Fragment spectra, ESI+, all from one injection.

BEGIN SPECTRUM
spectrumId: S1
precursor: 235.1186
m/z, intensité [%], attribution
56.0495, 28, C3H6N+
57.0336, 7, C3H5O+
61.9556, 7, 
70.0608, 7, 
70.0650, 36, C4H8N+
74.0599, 100, C3H8NO+
75.0632, 37, 
76.0644, 24, 
82.0525, 15, 
83.0605, 7, C4H7N2+
86.0963, 37, C5H12N+
87.0998, 8, 
110.0711, 80, C5H8N3+
134.1061, 8, 
166.0619, 10, C7H8N3O2+
207.1225, 8, 
235.1186, 56, C11H15N4O2+ (precursor)
END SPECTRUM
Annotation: Tentatively Cyclo(his-pro), O=C1C(Cc2cnc[nH]2)N=C(O)C2CCCN12 (C11H14N4O2, [M+H]+). Class: Carboxylic acids and derivatives. The spectrum may be mixed. Eluted at 6.3 min. CE 50.
Candidates for C11H14N4O2 [M+H]+, with the chance of each: Cyclo(his-pro), O=C1C(Cc2cnc[nH]2)N=C(O)C2CCCN12 (0.63) | not listed (0.37)

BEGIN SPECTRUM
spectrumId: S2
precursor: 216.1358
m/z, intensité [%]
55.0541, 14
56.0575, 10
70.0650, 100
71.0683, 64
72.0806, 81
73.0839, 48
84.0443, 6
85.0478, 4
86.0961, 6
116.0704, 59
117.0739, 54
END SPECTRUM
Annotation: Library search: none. No confident formula. Small ions: 116.0704 C5H10NO2+, 86.0961 C5H12N+, 84.0443 C4H6NO+, 72.0806 C4H10N+, 70.0650 C4H8N+, 55.0541 C4H7+. The spectrum may be mixed. Eluted at 6.4 min. CE 50.

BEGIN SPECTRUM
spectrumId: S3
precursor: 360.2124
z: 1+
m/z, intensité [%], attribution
69.0697, 10, C5H9+
72.0807, 46, C4H10N+
84.0442, 43, C4H6NO+
86.0963, 100, C5H12N+
102.0548, 18, C4H8NO2+
118.0860, 16, C5H12NO2+
129.0657, 14, C5H9N2O2+
170.1171, 7, C9H16NO2+
183.1134, 4, C9H15N2O2+
197.1283, 24, C10H17N2O2+
215.1389, 32, C10H19N2O3+
END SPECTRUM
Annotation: Tentatively Glu-Ile-Val, CCC(C)C(NC(=O)C(N)CCC(=O)O)C(=O)NC(C(=O)O)C(C)C or a related isomer (C16H29N3O6, [M+H]+). Class: Polypeptides. Eluted at 6.4 min. CE 50.
Candidates for C16H29N3O6 [M+H]+, with the chance of each: Glu-Ile-Val, CCC(C)C(NC(=O)C(N)CCC(=O)O)C(=O)NC(C(=O)O)C(C)C (0.34) | Glu-Leu-Val, CC(C)CC(NC(=O)C(N)CCC(=O)O)C(=O)NC(C(=O)O)C(C)C (0.09) | not listed (0.57)

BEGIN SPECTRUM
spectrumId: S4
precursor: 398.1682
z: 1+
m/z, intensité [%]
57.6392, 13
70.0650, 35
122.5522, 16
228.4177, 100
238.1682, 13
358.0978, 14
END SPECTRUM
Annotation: Composition C16H29KN3O6+; not identified further. Another ion of the same compound would help confirm this. Some main peaks are unassigned, so the spectrum may be mixed. Eluted at 6.4 min. CE 50.

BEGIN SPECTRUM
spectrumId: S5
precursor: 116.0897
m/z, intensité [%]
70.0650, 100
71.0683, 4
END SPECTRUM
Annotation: Composition C5H11N2O+; not identified further. Class: Carboxylic acids and derivatives. What was isolated is the M+1 isotope of that ion. The spectrum may be mixed. Eluted at 6.4 min. CE 50.

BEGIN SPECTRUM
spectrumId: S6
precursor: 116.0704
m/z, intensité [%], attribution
70.0650, 100, C4H8N+
71.0684, 5, 
116.0705, 21, C5H10NO2+ (precursor)
END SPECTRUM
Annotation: Composition C5H10NO2+; not identified further. Class: Carboxylic acids and derivatives. Possibly formed in the source. Eluted at 6.4 min. CE 50.

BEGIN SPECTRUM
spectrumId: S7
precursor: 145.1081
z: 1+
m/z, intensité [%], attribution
43.0542, 4, 
44.0130, 6, CH2NO+
60.0555, 14, 
86.0599, 100, C4H8NO+ (piece *CCCC(N)=O)
128.0816, 11, C5H10N3O+
145.1084, 8, C5H13N4O+ (precursor)
END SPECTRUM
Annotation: Likely 4-guanidinobutanamide, NC(=O)CCCN=C(N)N (C5H12N4O, [M+H]+). Eluted at 6.4 min. CE 50.
Candidates for C5H12N4O [M+H]+, with the chance of each: 4-guanidinobutanamide, NC(=O)CCCN=C(N)N (0.82) | not listed (0.18)

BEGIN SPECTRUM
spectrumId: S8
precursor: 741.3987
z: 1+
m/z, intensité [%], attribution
138.1143, 6, 
152.0314, 7, C5H7NNaO3+
170.0427, 7, 
195.1611, 6, 
253.1517, 10, C11H22N2NaO3+
283.1255, 34, C11H20N2NaO5+
382.1943, 100, C16H29N3NaO6+
396.3632, 6, C28H46N+
508.0512, 5, 
508.4806, 6, 
516.6700, 5, 
684.2838, 6, 
END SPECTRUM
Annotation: Tentative composition C32H58N6NaO12+. Eluted at 6.4 min. CE 50.

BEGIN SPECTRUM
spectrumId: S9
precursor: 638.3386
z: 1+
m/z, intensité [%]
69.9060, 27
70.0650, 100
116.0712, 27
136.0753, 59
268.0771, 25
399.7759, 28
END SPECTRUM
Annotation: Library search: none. No confident formula. Small ions: 136.0753 C8H10NO+, 70.0650 C4H8N+. Eluted at 6.4 min. CE 50.

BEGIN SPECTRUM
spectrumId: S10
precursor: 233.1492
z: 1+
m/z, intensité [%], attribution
56.0494, 20, C3H6N+
57.0333, 4, C3H5O+
58.0650, 5, C3H8N+
74.0599, 100, C3H8NO+
84.0441, 4, 
86.0963, 23, C5H12N+
132.1017, 13, C6H14NO2+
187.1435, 5, C9H19N2O2+
END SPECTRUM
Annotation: Likely formula C10H20N2O4 ([M+H]+, ion C10H21N2O4+). Eluted at 6.4 min. CE 50.
Candidates for C10H20N2O4 [M+H]+, with the chance of each: Threonylleucine, CC(C)CC(NC(=O)C(N)C(C)O)C(=O)O (0.30) | Thr-Ile, CCC(C)C(NC(=O)C(N)C(C)O)C(=O)O (0.10) | not listed (0.60)

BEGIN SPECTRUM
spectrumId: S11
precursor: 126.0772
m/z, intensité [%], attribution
109.0507, 100, C4H5N4+
109.0745, 4, 
126.0774, 8, C4H8N5+ (precursor)
END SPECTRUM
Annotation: Likely formula C4H7N5 ([M+H]+, ion C4H8N5+). Class: Azoles. Eluted at 6.4 min. CE 50.
Candidates for C4H7N5 [M+H]+, with the chance of each: 4-amino-1H-imidazole-5-carboximidamide, N=C(N)c1[nH]cnc1N (0.45) | not listed (0.55)

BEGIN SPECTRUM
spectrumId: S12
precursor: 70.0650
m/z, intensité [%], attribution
41.0385, 1, C3H5+
43.0542, 1, C3H7+
68.0494, 1, 
70.0650, 100, C4H8N+ (precursor)
END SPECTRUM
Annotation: Composition C4H8N+; not identified further. Eluted at 6.4 min. CE 50.

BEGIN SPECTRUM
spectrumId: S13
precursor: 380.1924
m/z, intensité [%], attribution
83.0603, 6, C4H7N2+
84.0443, 14, C4H6NO+
86.0963, 25, C5H12N+
93.0448, 4, C5H5N2+
95.0604, 6, C5H7N2+
110.0711, 100, C5H8N3+
156.0766, 50, C6H10N3O2+
197.1277, 6, C10H17N2O2+
380.1955, 4, C17H26N5O5+ (precursor)
END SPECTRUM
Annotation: Tentative composition C17H26N5O5+. Eluted at 6.4 min. CE 50.

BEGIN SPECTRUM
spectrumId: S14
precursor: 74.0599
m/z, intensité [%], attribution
56.0494, 99, C3H6N+
57.0334, 52, C3H5O+
74.0600, 100, C3H8NO+ (precursor)
END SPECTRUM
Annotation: Composition C3H8NO+; not identified further. Possibly formed in the source. Eluted at 6.4 min. CE 50.

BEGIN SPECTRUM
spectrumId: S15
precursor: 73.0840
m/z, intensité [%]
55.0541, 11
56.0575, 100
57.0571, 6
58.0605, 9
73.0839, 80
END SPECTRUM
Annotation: Composition C4H10N+; not identified further. What was isolated is the M+1 isotope of that ion. Eluted at 6.4 min. CE 50.

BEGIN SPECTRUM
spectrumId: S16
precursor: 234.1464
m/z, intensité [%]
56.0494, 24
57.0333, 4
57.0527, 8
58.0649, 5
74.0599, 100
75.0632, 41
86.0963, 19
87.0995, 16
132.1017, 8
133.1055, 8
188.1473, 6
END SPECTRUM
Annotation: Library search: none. No confident formula. Small ions: 132.1017 C6H14NO2+, 86.0963 C5H12N+, 74.0599 C3H8NO+, 58.0649 C3H8N+, 56.0494 C3H6N+. The spectrum may be mixed. Eluted at 6.4 min. CE 50.

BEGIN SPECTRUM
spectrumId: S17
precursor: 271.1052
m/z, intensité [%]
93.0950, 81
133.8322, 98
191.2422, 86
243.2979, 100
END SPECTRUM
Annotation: Composition C10H20KN2O4+; not identified further. Another ion of the same compound would help confirm this. Some main peaks are unassigned, so the spectrum may be mixed. Eluted at 6.4 min. CE 50.

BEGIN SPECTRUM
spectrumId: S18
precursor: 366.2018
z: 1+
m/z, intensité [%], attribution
70.0652, 9, C4H8N+
86.0963, 100, C5H12N+
95.0604, 7, C5H7N2+
97.8534, 7, 
110.0713, 98, C5H8N3+
136.0759, 25, C8H10NO+
157.1338, 16, C8H17N2O+
165.0534, 6, 
178.1333, 15, C10H16N3+
182.0813, 20, C9H12NO3+
213.1890, 6, 
217.2633, 6, 
221.1056, 8, 
223.1557, 23, C13H21NO2+•
251.1497, 10, 
END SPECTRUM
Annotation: Tentatively Ile-Ala-Tyr, CCC(C)C(N)C(=O)NC(C)C(=O)NC(Cc1ccc(O)cc1)C(=O)O or a related isomer (C18H27N3O5, [M+H]+). Class: Polypeptides. Eluted at 6.4 min. CE 50.
Candidates for C18H27N3O5 [M+H]+, with the chance of each: Leu-Ala-Tyr, CC(C)CC(N)C(=O)NC(C)C(=O)NC(Cc1ccc(O)cc1)C(=O)O (0.16) | Ile-Ala-Tyr, CCC(C)C(N)C(=O)NC(C)C(=O)NC(Cc1ccc(O)cc1)C(=O)O (0.10) | not listed (0.74)

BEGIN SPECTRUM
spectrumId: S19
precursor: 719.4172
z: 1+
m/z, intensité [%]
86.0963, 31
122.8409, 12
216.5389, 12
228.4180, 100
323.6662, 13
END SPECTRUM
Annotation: Tentative composition C32H59N6O12+. Another ion of the same compound would help confirm this. Some main peaks are unassigned, so the spectrum may be mixed. Eluted at 6.4 min. CE 50.

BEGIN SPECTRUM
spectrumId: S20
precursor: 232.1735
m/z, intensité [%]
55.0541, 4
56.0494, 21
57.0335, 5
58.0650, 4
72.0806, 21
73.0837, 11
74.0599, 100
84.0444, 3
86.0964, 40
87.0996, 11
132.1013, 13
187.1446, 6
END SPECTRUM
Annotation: Tentatively H-Ile-Val-OH, CCC(C)C(N)C(=O)NC(C(=O)O)C(C)C or a related isomer (C11H22N2O3, [M+H]+). Class: Carboxylic acids and derivatives. What was isolated is the M+1 isotope of that ion. Eluted at 6.4 min. CE 50.

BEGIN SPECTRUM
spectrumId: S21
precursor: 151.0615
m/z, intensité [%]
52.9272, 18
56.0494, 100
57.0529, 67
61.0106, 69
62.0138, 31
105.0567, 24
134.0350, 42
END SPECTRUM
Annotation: Composition C5H12NO2S+; not identified further. What was isolated is the M+1 isotope of that ion. Eluted at 6.4 min. CE 50.

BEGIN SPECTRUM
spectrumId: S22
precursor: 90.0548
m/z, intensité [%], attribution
41.5419, 6, 
44.0494, 100, C2H6N+
53.7525, 5, 
54.6773, 5, 
72.0806, 5, 
73.6406, 5, 
76.4752, 5, 
79.2097, 5, 
END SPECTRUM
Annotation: Tentatively Alanine, CC(N)C(=O)O (C3H7NO2, [M+H]+). Eluted at 6.5 min. CE 50.
Candidates for C3H7NO2 [M+H]+, with the chance of each: Alanine, CC(N)C(=O)O (0.51) | Sarcosine, CNCC(=O)O (0.13) | not listed (0.36)

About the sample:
Source: Escherichia coli
Acquired on: Thermo Orbitrap Exploris 240
Material: culture supernatant
Time: 4 h
Treatment: untreated growth control
Strain: clinical isolate
Data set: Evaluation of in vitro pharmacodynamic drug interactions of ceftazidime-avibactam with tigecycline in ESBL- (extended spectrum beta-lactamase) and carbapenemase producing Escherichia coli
